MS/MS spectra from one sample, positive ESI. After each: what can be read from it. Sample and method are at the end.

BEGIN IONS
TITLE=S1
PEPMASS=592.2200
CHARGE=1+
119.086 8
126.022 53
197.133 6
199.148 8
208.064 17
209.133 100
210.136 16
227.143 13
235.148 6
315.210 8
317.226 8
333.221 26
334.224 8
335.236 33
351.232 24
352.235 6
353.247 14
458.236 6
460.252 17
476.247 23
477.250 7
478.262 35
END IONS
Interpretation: Ion formula probably C26H42NO10S2+. This ion alone may not settle the call. Retention 3.0 min.

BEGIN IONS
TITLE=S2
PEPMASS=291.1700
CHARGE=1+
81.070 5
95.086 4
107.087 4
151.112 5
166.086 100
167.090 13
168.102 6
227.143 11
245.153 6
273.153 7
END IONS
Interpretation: Ion formula probably C16H23N2O3+. May be an in-source fragment. Retention 3.7 min.

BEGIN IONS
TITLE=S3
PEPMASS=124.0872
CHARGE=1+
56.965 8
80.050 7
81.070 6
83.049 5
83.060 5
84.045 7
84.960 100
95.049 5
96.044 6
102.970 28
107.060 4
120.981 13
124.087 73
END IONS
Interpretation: Ion formula probably C6H10N3+. Retention 2.9 min.

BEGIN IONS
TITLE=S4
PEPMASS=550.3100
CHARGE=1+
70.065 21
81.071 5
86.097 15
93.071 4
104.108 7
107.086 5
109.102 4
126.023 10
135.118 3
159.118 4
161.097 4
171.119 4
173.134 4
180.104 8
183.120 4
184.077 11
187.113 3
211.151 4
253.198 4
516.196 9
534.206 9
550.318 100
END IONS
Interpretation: Fragments with one fitting formula: 104.108 C5H14NO+, 86.097 C5H12N+, 70.065 C4H8N+. No formula scored well. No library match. Retention 3.5 min.

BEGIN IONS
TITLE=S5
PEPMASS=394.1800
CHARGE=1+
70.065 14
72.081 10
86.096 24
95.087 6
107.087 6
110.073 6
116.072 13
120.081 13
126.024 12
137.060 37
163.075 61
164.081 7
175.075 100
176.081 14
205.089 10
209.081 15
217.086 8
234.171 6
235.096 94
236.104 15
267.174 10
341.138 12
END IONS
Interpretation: Fragments with one fitting formula: 120.081 C8H10N+, 86.096 C5H12N+, 70.065 C4H8N+. Tentative formulas, best first: C19H28N3O4S+ 0.15. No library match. Retention 3.0 min.

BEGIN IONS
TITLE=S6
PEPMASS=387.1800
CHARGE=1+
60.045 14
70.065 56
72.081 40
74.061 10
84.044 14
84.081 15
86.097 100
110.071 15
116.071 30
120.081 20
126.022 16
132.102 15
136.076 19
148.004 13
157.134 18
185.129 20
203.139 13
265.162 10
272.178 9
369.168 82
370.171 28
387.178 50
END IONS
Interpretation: Fragments with one fitting formula: 86.097 C5H12N+, 72.081 C4H10N+, 70.065 C4H8N+. No formula scored well. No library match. Retention 2.5 min.

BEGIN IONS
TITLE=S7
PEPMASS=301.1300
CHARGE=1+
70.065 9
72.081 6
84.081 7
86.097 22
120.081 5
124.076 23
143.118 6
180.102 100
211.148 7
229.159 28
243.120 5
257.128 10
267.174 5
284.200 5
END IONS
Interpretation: Fragments with one fitting formula: 86.097 C5H12N+, 84.081 C5H10N+, 70.065 C4H8N+. No formula scored well. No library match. Retention 2.5 min.

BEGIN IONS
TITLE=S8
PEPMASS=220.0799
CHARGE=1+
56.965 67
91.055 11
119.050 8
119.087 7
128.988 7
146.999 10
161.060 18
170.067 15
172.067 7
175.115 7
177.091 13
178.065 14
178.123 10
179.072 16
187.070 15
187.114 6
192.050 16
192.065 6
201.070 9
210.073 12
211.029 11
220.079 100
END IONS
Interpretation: Fragments with one fitting formula: 91.055 C7H7+. No formula scored well. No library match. Retention 2.6 min.

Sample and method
Species: Mus musculus
Acquired on: Q Exactive
Health: obstructive sleep apnea model
Method: RPLC positive mode Q Exactive
Material: feces
Time: age 14 weeks
Treatment: intermittent hypoxia and hypercapnia
Genotype: Ldlr knockout
Medium: high-fat diet
Project: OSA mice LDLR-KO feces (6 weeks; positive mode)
